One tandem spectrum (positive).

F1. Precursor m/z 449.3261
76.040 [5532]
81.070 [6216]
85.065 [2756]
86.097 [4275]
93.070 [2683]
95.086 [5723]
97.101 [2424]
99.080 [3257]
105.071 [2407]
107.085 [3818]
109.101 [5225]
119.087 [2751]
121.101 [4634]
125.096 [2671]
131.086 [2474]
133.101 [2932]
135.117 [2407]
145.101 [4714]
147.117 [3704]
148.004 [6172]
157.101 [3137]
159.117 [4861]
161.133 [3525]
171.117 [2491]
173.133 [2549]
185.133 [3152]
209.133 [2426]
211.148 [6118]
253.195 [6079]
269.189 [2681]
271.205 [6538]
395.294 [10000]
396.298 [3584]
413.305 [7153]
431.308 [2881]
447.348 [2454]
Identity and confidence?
Losses from the precursor: 2 H2O to 413.305, 3 H2O to 395.294. Fragments with one fitting formula: 173.133 C13H17+, 171.117 C13H15+, 161.133 C12H17+, 159.117 C12H15+, 157.101 C12H13+, 147.117 C11H15+, 145.101 C11H13+, 135.117 C10H15+, 133.101 C10H13+, 131.086 C10H11+, 121.101 C9H13+, 109.101 C8H13+, 107.085 C8H11+, 105.071 C8H9+, 97.101 C7H13+, 95.086 C7H11+, 93.070 C7H9+, 86.097 C5H12N+, 81.070 C6H9+, 76.040 C2H6NO2+. Retention time: 3.6 min.

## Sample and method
Sample origin: Mus musculus
Acquired on: Q-Exactive
Study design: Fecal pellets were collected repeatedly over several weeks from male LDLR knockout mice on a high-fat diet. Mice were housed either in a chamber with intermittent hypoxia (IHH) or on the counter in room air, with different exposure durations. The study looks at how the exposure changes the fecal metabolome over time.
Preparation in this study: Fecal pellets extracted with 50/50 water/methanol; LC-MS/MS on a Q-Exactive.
Sample metadata: extract: 50/50 water/methanol; time: collection 5; treatment: intermittent hypoxia (IHH); medium: high-fat diet; genotype: LDLR knockout; material: feces; setting: In chamber; cage: 2; dose: 8 weeks; latitude and longitude as deposited: 32.84 N, 117.26 W
Data set: Mouse Fecal Metabolites
Repository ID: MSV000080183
